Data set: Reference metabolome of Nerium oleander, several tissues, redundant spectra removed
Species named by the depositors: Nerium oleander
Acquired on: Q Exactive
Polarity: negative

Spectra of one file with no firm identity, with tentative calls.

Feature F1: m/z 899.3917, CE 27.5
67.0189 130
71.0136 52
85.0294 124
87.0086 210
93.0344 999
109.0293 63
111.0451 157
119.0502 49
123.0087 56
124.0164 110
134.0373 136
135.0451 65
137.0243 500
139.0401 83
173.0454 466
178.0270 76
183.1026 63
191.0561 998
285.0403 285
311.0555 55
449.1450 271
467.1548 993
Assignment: Fragments with one fitting formula: 173.0454 C7H9O5-, 139.0401 C7H7O3-, 111.0451 C6H7O2-, 109.0293 C6H5O2-, 93.0344 C6H5O-, 87.0086 C3H3O3-, 85.0294 C4H5O2-, 71.0136 C3H3O2-, 67.0189 C4H3O-.

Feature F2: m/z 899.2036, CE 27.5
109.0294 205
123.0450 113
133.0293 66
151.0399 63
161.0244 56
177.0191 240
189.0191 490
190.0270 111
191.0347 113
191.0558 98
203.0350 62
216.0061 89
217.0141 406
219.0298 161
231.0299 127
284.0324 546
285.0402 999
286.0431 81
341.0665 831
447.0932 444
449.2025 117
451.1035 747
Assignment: Fragments with one fitting formula: 123.0450 C7H7O2-, 109.0294 C6H5O2-.

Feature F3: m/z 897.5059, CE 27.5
71.0137 994 C3H3O2-
78.9591 50
85.0296 65 C4H5O2-
87.0090 46 C3H3O3-
89.0242 283 C3H5O3-
97.0296 76 C5H5O2-
99.0091 45 C4H3O3-
101.0246 226 C4H5O3-
113.0246 89 C5H5O3-
125.0244 62 C6H5O3-
171.1026 597 C9H15O3-
199.0976 60 C10H15O4-
201.1136 75 C10H17O4-
207.1030 339 C12H15O3-
225.1138 243 C12H17O4-
255.2329 999 C16H31O2-
273.0210 43
397.1342 452 C15H25O12-
400.7307 48
415.1497 129 C33H19-
861.4846 152 C43H73O17- (loss of 2 H2O)
897.5000 145 C43H77O19- (precursor)
Assignment: Likely formula C43H78O19 ([M-H]-, ion C43H77O19-).

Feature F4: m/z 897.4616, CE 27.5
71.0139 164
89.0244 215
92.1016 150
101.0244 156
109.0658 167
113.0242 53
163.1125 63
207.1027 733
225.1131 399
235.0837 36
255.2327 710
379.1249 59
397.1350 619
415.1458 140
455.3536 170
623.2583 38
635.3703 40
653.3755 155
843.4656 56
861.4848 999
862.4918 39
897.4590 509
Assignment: Losses from the precursor: HCl to 861.4848. Fragments with one fitting formula: 163.1125 C11H15O-, 113.0242 C5H5O3-, 109.0658 C7H9O-, 101.0244 C4H5O3-, 89.0244 C3H5O3-, 71.0139 C3H3O2-.

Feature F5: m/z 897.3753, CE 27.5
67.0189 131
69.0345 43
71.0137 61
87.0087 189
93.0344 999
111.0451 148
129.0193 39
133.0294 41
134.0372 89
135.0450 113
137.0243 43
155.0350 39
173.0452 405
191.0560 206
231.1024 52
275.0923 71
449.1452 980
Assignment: Fragments with one fitting formula: 111.0451 C6H7O2-, 93.0344 C6H5O-, 87.0087 C3H3O3-, 71.0137 C3H3O2-, 67.0189 C4H3O-.

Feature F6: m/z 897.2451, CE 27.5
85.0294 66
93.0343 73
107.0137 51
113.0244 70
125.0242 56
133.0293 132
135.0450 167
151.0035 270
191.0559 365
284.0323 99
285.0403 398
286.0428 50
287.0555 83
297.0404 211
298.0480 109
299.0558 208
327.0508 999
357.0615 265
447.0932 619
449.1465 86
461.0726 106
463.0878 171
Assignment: Fragments with one fitting formula: 125.0242 C6H5O3-, 113.0244 C5H5O3-, 93.0343 C6H5O-, 85.0294 C4H5O2-.

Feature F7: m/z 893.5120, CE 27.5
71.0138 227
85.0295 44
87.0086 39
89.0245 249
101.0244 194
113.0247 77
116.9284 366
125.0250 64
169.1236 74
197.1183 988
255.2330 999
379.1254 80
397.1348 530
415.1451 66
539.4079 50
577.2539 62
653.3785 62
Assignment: Fragments with one fitting formula: 169.1236 C10H17O2-, 113.0247 C5H5O3-, 101.0244 C4H5O3-, 89.0245 C3H5O3-, 71.0138 C3H3O2-.

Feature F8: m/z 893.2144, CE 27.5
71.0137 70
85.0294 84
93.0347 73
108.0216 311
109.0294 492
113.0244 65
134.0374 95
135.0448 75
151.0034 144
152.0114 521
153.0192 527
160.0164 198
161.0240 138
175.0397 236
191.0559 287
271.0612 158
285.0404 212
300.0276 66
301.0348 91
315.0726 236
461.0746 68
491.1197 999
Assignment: Fragments with one fitting formula: 113.0244 C5H5O3-, 109.0294 C6H5O2-, 93.0347 C6H5O-, 85.0294 C4H5O2-, 71.0137 C3H3O2-.
